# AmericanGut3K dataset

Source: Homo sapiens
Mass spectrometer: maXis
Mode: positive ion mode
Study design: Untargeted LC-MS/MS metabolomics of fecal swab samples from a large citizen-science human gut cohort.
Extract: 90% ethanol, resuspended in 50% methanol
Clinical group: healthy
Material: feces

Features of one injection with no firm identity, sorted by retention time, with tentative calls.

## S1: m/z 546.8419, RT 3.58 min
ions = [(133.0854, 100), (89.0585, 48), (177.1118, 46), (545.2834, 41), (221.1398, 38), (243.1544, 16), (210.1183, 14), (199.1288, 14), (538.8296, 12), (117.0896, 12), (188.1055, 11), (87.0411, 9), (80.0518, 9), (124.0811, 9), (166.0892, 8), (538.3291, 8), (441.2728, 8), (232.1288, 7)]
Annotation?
Low-mass fragments fit 89.0585 C4H9O2+. Often a marker: 89.0585 (polyethylene glycol unit); isomers are possible.

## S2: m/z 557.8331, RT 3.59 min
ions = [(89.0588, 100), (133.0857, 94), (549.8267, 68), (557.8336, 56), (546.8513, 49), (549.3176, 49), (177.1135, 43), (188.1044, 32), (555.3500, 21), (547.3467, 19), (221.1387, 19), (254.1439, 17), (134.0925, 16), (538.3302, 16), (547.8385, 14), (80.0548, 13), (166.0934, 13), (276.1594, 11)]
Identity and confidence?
Low-mass fragments fit 89.0588 C4H9O2+. Often a marker: 89.0588 (polyethylene glycol unit); isomers are possible.

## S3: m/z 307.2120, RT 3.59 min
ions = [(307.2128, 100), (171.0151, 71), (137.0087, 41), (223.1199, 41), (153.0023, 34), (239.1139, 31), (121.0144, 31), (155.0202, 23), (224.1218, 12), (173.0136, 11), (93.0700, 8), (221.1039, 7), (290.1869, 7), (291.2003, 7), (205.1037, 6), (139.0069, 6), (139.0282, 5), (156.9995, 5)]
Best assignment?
Low-mass fragments fit 93.0700 C7H9+.

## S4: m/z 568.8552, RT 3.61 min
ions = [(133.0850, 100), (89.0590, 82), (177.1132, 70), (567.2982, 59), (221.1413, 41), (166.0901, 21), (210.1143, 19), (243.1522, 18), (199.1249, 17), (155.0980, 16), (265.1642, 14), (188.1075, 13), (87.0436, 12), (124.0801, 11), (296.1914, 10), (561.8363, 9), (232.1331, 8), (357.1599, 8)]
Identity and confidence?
Low-mass fragments fit 89.0590 C4H9O2+, 87.0436 C4H7O2+. Often a marker: 89.0590 (polyethylene glycol unit); isomers are possible.

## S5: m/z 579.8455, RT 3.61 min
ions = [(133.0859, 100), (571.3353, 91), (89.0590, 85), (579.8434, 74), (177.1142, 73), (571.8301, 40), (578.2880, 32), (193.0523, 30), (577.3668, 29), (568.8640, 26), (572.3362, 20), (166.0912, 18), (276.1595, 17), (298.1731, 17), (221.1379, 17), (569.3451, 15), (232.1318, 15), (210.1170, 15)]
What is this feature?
Low-mass fragments fit 133.0859 C6H13O3+, 89.0590 C4H9O2+. Often a marker: 133.0859 (polyethylene glycol unit), 89.0590 (polyethylene glycol unit); isomers are possible.

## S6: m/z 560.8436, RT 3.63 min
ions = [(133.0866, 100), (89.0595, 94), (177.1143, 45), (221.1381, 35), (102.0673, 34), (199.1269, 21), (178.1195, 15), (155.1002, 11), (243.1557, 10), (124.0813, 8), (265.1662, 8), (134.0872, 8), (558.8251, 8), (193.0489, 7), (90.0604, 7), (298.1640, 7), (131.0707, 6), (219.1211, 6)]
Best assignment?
Low-mass fragments fit 133.0866 C6H13O3+, 131.0707 C6H11O3+, 89.0595 C4H9O2+. Often a marker: 133.0866 (polyethylene glycol unit), 89.0595 (polyethylene glycol unit); isomers are possible.

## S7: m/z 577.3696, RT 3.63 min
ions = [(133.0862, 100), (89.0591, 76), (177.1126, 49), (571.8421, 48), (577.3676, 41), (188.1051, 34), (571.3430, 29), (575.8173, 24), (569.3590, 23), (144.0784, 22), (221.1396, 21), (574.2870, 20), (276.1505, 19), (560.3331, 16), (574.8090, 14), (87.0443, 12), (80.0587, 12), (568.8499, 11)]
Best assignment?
Low-mass fragments fit 133.0862 C6H13O3+, 89.0591 C4H9O2+, 87.0443 C4H7O2+. Often a marker: 133.0862 (polyethylene glycol unit), 89.0591 (polyethylene glycol unit); isomers are possible.

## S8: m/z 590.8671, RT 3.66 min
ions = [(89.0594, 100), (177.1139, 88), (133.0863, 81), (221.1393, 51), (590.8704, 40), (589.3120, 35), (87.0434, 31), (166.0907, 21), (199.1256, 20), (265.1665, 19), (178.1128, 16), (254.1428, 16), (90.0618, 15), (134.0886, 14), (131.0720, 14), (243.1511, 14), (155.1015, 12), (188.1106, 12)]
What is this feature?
Low-mass fragments fit 133.0863 C6H13O3+, 89.0594 C4H9O2+, 87.0434 C4H7O2+. Often a marker: 133.0863 (polyethylene glycol unit), 89.0594 (polyethylene glycol unit); isomers are possible.

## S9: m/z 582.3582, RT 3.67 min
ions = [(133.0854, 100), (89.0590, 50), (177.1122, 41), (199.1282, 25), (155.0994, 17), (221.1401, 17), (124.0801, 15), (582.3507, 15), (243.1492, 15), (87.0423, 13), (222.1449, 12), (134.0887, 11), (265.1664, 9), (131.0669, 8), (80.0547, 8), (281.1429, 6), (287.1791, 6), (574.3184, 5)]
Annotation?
Ion formula probably C38H48NO4+. Another ion of the same compound would help confirm this.
Peak formulas, by exact mass: 287.1791 C22H23+; 582.3507 C38H48NO4+ precursor

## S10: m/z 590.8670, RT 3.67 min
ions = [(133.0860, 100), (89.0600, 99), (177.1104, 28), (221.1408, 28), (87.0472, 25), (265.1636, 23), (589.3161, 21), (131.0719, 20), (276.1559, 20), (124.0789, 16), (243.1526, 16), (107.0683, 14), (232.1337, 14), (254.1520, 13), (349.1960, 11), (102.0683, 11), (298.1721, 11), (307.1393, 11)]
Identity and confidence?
Low-mass fragments fit 133.0860 C6H13O3+, 89.0600 C4H9O2+. Often a marker: 133.0860 (polyethylene glycol unit), 89.0600 (polyethylene glycol unit); isomers are possible.

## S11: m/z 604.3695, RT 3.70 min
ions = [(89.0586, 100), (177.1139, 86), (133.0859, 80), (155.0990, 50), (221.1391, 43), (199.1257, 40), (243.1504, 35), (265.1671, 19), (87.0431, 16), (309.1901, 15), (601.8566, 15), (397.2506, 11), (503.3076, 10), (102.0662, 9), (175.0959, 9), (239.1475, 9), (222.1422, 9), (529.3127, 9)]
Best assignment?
Ion formula probably C30H54NO11+. This scan alone may not settle the call.
Peak formulas, by exact mass: 87.0431 C4H7O2+; 89.0586 C4H9O2+; 133.0859 C6H13O3+; 175.0959 C8H15O4+; 177.1139 C11H15NO+•; 221.1391 C10H21O5+; 239.1475 C10H23O6+; 265.1671 C15H23NO3+•; 309.1901 C14H29O7+

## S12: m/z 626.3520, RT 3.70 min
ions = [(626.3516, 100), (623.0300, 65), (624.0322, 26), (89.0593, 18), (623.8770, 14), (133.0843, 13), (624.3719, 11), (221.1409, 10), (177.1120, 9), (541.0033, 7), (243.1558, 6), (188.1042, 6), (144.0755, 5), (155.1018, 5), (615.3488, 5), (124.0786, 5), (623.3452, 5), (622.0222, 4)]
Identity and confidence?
Ion formula probably C30H53NNaO11+. Another ion of the same compound would help confirm this. Some main peaks are unassigned, so the spectrum may be mixed.

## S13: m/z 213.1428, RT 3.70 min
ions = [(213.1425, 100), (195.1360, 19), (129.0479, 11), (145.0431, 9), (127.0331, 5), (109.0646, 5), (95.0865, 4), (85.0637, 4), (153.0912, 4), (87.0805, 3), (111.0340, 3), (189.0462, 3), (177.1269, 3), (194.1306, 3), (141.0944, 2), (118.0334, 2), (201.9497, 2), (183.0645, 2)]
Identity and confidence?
No annotation.

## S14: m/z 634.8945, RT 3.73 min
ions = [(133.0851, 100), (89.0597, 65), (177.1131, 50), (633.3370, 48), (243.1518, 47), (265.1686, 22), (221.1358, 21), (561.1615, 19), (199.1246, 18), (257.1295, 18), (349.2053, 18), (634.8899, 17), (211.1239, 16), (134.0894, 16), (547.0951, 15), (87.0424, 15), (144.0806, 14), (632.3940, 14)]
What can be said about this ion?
Low-mass fragments fit 144.0806 C10H10N+, 89.0597 C4H9O2+. Often a marker: 89.0597 (polyethylene glycol unit); isomers are possible.

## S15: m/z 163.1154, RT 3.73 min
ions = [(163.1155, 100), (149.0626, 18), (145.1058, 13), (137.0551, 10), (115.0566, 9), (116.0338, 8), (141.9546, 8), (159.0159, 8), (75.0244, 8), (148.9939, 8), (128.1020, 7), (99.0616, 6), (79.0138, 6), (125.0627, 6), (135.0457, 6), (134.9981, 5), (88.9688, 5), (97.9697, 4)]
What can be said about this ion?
Precursor loses H2O to 145.1058.

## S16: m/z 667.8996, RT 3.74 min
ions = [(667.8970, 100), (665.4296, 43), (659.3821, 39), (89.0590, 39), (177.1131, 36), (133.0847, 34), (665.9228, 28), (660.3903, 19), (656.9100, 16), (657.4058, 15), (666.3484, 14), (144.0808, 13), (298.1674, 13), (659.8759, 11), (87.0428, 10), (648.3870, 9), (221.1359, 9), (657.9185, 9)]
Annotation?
Low-mass fragments fit 144.0808 C10H10N+, 89.0590 C4H9O2+, 87.0428 C4H7O2+. Often a marker: 89.0590 (polyethylene glycol unit); isomers are possible.

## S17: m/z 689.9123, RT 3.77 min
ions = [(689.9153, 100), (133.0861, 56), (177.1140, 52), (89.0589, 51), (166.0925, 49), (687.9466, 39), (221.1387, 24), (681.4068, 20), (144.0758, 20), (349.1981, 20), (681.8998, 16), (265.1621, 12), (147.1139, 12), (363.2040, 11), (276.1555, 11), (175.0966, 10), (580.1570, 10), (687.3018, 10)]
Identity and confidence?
Low-mass fragments fit 144.0758 C5H10N3O2+, 133.0861 C6H13O3+, 89.0589 C4H9O2+. Often a marker: 133.0861 (polyethylene glycol unit), 89.0589 (polyethylene glycol unit); isomers are possible.

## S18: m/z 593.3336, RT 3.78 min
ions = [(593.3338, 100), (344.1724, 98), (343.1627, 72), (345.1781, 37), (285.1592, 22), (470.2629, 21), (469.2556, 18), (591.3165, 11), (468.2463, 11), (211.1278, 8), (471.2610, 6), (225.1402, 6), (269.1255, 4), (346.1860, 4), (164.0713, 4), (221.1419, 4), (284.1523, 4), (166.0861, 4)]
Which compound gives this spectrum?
Likely formula C33H44N4O6 ([M+H]+, ion C33H45N4O6+). Class: Tetrapyrroles and derivatives.
Ranked candidates for C33H44N4O6 [M+H]+: CCC1=C(C)C(=O)NC1CC1=NC(=Cc2[nH]c(CC3NC(=O)C(CC)C3C)c(C)c2CCC(=O)O)C(CCC(=O)O)=C1C (in silico) 12%; CCC=C(C)C(Cc1[nH]c(C=C2N=C(CC3NC(=O)C(C)=C3CC)C(C)=C2CCC(=O)O)c(CCC(=O)O)c1C)NC=O 4%; something else 84%
Peak formulas, by exact mass: 211.1278 C7H19N2O5+; 285.1592 C17H21N2O2+; 344.1724 C19H24N2O4+•; 468.2463 C26H34N3O5+; 469.2556 C28H37O6+; 470.2629 C26H36N3O5+; 593.3338 C33H45N4O6+ precursor

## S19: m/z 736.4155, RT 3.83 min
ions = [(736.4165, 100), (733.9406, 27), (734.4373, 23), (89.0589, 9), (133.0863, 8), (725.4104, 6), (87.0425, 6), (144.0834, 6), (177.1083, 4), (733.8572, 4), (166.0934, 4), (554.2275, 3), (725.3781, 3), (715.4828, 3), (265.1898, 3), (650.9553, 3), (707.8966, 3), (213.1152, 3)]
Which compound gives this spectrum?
Low-mass fragments fit 133.0863 C6H13O3+, 89.0589 C4H9O2+. Often a marker: 133.0863 (polyethylene glycol unit), 89.0589 (polyethylene glycol unit); isomers are possible.

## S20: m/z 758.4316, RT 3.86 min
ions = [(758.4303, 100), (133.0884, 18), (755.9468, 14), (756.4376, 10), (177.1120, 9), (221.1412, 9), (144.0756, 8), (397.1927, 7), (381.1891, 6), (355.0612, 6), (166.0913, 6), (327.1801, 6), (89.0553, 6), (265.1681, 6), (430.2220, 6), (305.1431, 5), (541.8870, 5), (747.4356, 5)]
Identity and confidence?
Ion formula probably C36H65NNaO14+. Another ion of the same compound would help confirm this.
Peak formulas, by exact mass: 133.0884 C9H11N+•; 177.1120 C8H17O4+; 221.1412 C13H19NO2+•; 265.1681 C15H23NO3+•; 327.1801 C17H27O6+; 758.4303 C36H65NNaO14+ precursor

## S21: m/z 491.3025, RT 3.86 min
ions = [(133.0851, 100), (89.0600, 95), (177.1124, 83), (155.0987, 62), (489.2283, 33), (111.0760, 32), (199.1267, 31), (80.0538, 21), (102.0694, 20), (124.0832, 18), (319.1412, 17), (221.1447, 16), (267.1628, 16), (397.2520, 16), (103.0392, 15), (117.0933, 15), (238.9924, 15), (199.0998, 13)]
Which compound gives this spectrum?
Ion formula probably C28H43O7+. This scan alone may not settle the call. Some main peaks are unassigned, so the spectrum may be mixed.

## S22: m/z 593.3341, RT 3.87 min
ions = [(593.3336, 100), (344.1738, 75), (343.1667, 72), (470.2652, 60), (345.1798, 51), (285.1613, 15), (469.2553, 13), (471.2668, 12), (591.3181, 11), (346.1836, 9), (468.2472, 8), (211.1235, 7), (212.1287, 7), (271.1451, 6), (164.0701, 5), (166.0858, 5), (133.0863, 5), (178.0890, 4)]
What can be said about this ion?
Likely formula C33H44N4O6 ([M+H]+, ion C33H45N4O6+). Class: Tetrapyrroles and derivatives.
Ranked candidates for C33H44N4O6 [M+H]+: CCC1=C(C)C(=O)NC1CC1=NC(=Cc2[nH]c(CC3NC(=O)C(CC)C3C)c(C)c2CCC(=O)O)C(CCC(=O)O)=C1C (in silico) 12%; CCC=C(C)C(Cc1[nH]c(C=C2N=C(CC3NC(=O)C(C)=C3CC)C(C)=C2CCC(=O)O)c(CCC(=O)O)c1C)NC=O 4%; something else 84%
Peak formulas, by exact mass: 164.0701 C9H10NO2+; 166.0858 C9H12NO2+; 211.1235 C14H15N2+; 212.1287 C11H18NO3+; 271.1451 C16H19N2O2+; 344.1738 C22H22N3O+; 345.1798 C19H25N2O4+; 468.2472 C26H34N3O5+; 469.2553 C28H37O6+; 593.3336 C33H45N4O6+ precursor

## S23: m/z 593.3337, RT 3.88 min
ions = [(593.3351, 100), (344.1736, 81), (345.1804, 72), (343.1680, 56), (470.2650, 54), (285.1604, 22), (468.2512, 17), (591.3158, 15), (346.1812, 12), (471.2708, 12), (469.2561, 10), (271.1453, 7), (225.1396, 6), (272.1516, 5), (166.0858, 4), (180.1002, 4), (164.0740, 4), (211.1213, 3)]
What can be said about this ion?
Likely formula C33H44N4O6 ([M+H]+, ion C33H45N4O6+). Class: Tetrapyrroles and derivatives.
Ranked candidates for C33H44N4O6 [M+H]+: CCC1=C(C)C(=O)NC1CC1=NC(=Cc2[nH]c(CC3NC(=O)C(CC)C3C)c(C)c2CCC(=O)O)C(CCC(=O)O)=C1C (in silico) 12%; CCC=C(C)C(Cc1[nH]c(C=C2N=C(CC3NC(=O)C(C)=C3CC)C(C)=C2CCC(=O)O)c(CCC(=O)O)c1C)NC=O 4%; something else 84%
Peak formulas, by exact mass: 166.0858 C9H12NO2+; 211.1213 C14H15N2+; 225.1396 C15H17N2+; 271.1453 C16H19N2O2+; 285.1604 C17H21N2O2+; 343.1680 C24H23O2+; 344.1736 C22H22N3O+; 345.1804 C19H25N2O4+; 469.2561 C28H37O6+; 593.3351 C33H45N4O6+ precursor

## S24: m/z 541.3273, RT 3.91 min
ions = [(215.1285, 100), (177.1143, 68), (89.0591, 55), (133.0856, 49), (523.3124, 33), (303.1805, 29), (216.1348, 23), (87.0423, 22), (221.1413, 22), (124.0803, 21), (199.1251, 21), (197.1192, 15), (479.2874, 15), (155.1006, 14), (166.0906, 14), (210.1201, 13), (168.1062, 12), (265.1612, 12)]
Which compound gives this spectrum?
Low-mass fragments fit 89.0591 C4H9O2+. Often a marker: 89.0591 (polyethylene glycol unit); isomers are possible.

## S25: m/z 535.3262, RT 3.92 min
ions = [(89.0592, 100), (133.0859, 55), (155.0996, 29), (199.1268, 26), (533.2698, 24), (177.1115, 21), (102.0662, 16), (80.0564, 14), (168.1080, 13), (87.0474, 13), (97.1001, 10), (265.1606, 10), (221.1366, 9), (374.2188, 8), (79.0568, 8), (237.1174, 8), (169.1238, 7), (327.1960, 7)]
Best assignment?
Low-mass fragments fit 97.1001 C7H13+, 89.0592 C4H9O2+. Often a marker: 89.0592 (polyethylene glycol unit); isomers are possible.
